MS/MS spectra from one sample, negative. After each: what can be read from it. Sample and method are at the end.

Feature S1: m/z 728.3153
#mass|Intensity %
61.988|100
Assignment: Tentative formulas, best first: C34H50NO16-, score 0.32. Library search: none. CE 27.5.

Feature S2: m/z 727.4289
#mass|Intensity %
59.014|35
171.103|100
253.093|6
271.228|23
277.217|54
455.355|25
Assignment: Small ions: 171.103 C9H15O3-, 59.014 C2H3O2-. Tentative formulas, best first: C38H63O13-, score 0.25. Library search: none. CE 27.5.

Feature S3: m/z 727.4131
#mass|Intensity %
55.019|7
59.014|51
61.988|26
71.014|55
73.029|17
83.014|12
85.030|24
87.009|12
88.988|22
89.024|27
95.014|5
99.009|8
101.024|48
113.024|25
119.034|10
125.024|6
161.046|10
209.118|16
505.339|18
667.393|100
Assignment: Precursor loses C2H4O2 to 667.393. Tentative formulas, best first: C34H63O16-, score 0.59. If C34H63O16-: main product ions: 667.393 C32H59O14-, 505.339 C26H49O9-, 209.118 C12H17O3-, 161.046 C6H9O5-, 125.024 C6H5O3-, 119.034 C4H7O4-, 113.024 C5H5O3-, 101.024 C4H5O3-, 99.009 C4H3O3-, 95.014 C5H3O2-, 89.024 C3H5O3-, 88.988 C2HO4-, 87.009 C3H3O3-, 85.030 C4H5O2-, 83.014 C4H3O2-, 73.029 C3H5O2-, 71.014 C3H3O2-, 59.014 C2H3O2-, 55.019 C3H3O-. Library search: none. CE 27.5.

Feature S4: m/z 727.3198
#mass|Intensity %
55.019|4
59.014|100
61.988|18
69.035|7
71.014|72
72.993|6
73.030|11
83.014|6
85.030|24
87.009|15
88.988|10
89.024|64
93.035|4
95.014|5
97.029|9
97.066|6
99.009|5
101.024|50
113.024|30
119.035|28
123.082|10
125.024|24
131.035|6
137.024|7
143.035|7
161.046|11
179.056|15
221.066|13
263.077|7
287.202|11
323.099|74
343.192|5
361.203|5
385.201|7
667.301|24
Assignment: Precursor loses C2H4O2 to 667.301. Small ions: 161.046 C6H9O5-, 143.035 C6H7O4-, 131.035 C5H7O4-, 125.024 C6H5O3-, 123.082 C8H11O-, 119.035 C4H7O4-, 113.024 C5H5O3-, 101.024 C4H5O3-, 99.009 C4H3O3-, 97.066 C6H9O-, 97.029 C5H5O2-, 89.024 C3H5O3-, 87.009 C3H3O3-, 85.030 C4H5O2-, 83.014 C4H3O2-, 73.030 C3H5O2-, 72.993 C2HO3-, 71.014 C3H3O2-, 69.035 C4H5O-, 59.014 C2H3O2-. Tentative formulas, best first: C36H47N4O12-, score 0.12. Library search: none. CE 27.5.

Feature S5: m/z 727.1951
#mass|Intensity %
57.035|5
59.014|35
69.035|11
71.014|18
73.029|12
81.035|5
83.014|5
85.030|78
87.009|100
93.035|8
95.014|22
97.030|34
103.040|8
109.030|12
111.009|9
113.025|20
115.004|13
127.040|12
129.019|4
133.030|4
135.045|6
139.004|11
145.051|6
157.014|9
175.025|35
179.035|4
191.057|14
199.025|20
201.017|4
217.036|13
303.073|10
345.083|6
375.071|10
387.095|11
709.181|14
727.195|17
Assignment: Ion C28H39O22-, likely [M-H]- of C28H40O22; structure open. CE 27.5.
Peak assignments: 57.035: C3H5O-; 59.014: C2H3O2-; 69.035: C4H5O-; 71.014: C3H3O2-; 73.029: C3H5O2-; 81.035: C5H5O-; 83.014: C4H3O2-; 85.030: C4H5O2-; 87.009: C3H3O3-; 93.035: C6H5O-; 95.014: C5H3O2-; 97.030: C5H5O2-; 103.040: C4H7O3-; 109.030: C6H5O2-; 111.009: C5H3O3-; 113.025: C5H5O3-; 115.004: C4H3O4-; 127.040: C6H7O3-; 129.019: C5H5O4-; 133.030: C8H5O2-; 135.045: C8H7O2-; 145.051: C6H9O4-; 157.014: C6H5O5-; 175.025: C6H7O6-; 179.035: C9H7O4-; 191.057: C7H11O6-; 199.025: C8H7O6-; 217.036: C8H9O7-; 303.073: C12H15O9-; 345.083: C14H17O10-; 387.095: C16H19O11-; 709.181: C28H37O21- (H2O lost); 727.195: precursor

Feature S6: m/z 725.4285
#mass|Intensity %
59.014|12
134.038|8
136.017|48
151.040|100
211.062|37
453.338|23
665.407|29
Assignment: Precursor loses C2H4O2 to 665.407. Small ions: 59.014 C2H3O2-. Tentative formulas, best first: C42H61O10-, score 0.22. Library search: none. CE 27.5.

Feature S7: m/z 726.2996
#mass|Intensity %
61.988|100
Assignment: Tentative formulas, best first: C34H48NO16-, score 0.31. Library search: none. CE 27.5.

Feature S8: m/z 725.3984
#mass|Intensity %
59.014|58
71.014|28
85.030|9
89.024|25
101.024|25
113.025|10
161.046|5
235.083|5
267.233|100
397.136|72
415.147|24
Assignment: Best ion formula, uncertain: C34H61O16-. CE 27.5.
Peak assignments: 59.014: C2H3O2-; 71.014: C3H3O2-; 85.030: C4H5O2-; 89.024: C3H5O3-; 101.024: C4H5O3-; 113.025: C5H5O3-; 161.046: C6H9O5-; 235.083: C9H15O7-; 267.233: C17H31O2-; 397.136: C15H25O12-; 415.147: C15H27O13-

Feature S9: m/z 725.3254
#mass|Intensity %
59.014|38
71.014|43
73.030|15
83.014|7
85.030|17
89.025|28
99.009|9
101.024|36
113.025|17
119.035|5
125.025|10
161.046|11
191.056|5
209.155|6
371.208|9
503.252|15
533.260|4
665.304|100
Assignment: Precursor loses C2H4O2 to 665.304. Small ions: 161.046 C6H9O5-, 125.025 C6H5O3-, 113.025 C5H5O3-, 101.024 C4H5O3-, 99.009 C4H3O3-, 89.025 C3H5O3-, 85.030 C4H5O2-, 83.014 C4H3O2-, 73.030 C3H5O2-, 71.014 C3H3O2-, 59.014 C2H3O2-. Tentative formulas, best first: C32H53O18-, score 0.47. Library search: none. CE 27.5.

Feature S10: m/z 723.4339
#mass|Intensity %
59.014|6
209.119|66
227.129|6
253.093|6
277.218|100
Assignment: Small ions: 59.014 C2H3O2-. Tentative formulas, best first: C39H63O12-, score 0.33. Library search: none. CE 27.5.

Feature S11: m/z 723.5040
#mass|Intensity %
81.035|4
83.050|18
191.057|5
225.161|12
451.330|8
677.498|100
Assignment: Precursor loses CH2O2 to 677.498. Small ions: 83.050 C5H7O-. No confident formula. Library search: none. CE 27.5.

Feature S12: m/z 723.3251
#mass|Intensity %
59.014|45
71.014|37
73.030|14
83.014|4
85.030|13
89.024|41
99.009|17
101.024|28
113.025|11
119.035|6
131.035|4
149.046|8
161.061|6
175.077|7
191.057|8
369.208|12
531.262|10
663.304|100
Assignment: Ion C36H51O15-, likely [M+CH3COO]- of C34H48O13; structure open. CE 27.5.
Peak assignments: 59.014: C2H3O2-; 71.014: C3H3O2-; 73.030: C3H5O2-; 83.014: C4H3O2-; 85.030: C4H5O2-; 89.024: C3H5O3-; 99.009: C4H3O3-; 101.024: C4H5O3-; 113.025: C5H5O3-; 119.035: C4H7O4-; 131.035: C5H7O4-; 149.046: C5H9O5-; 161.061: C10H9O2-; 175.077: C11H11O2-; 191.057: C7H11O6-; 369.208: C23H29O4-; 531.262: C29H39O9-; 663.304: C34H47O13- (C2H4O2 lost)

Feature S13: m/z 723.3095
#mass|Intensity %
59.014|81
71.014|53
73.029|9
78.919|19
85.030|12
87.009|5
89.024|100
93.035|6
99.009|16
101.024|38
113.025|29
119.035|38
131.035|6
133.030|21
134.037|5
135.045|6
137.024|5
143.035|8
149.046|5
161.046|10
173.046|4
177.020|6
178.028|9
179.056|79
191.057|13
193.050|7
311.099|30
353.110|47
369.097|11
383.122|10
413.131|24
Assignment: Small ions: 161.046 C6H9O5-, 149.046 C5H9O5-, 131.035 C5H7O4-, 119.035 C4H7O4-, 113.025 C5H5O3-, 101.024 C4H5O3-, 99.009 C4H3O3-, 93.035 C6H5O-, 89.024 C3H5O3-, 87.009 C3H3O3-, 85.030 C4H5O2-, 73.029 C3H5O2-, 71.014 C3H3O2-, 59.014 C2H3O2-. Tentative formulas, best first: C33H47N4O14-, score 0.13. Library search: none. CE 27.5.

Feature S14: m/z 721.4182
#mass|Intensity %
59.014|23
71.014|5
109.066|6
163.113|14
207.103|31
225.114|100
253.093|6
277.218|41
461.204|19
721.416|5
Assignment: Best ion formula, uncertain: C39H61O12-. CE 27.5.
Peak assignments: 59.014: C2H3O2-; 71.014: C3H3O2-; 109.066: C7H9O-; 163.113: C11H15O-; 207.103: C12H15O3-; 225.114: C12H17O4-; 253.093: C9H17O8-; 277.218: C18H29O2-; 461.204: C21H33O11-; 721.416: precursor

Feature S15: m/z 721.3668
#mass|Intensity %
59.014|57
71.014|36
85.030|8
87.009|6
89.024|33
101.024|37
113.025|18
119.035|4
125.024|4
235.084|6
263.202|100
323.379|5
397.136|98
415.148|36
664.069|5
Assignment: Best ion formula, uncertain: C34H57O16-. CE 27.5.
Peak assignments: 59.014: C2H3O2-; 71.014: C3H3O2-; 85.030: C4H5O2-; 87.009: C3H3O3-; 89.024: C3H5O3-; 101.024: C4H5O3-; 113.025: C5H5O3-; 119.035: C4H7O4-; 125.024: C6H5O3-; 263.202: C17H27O2-; 397.136: C15H25O12-

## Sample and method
Source given for the study: Crataegus pinnatifida
Instrument: Q Exactive
Title: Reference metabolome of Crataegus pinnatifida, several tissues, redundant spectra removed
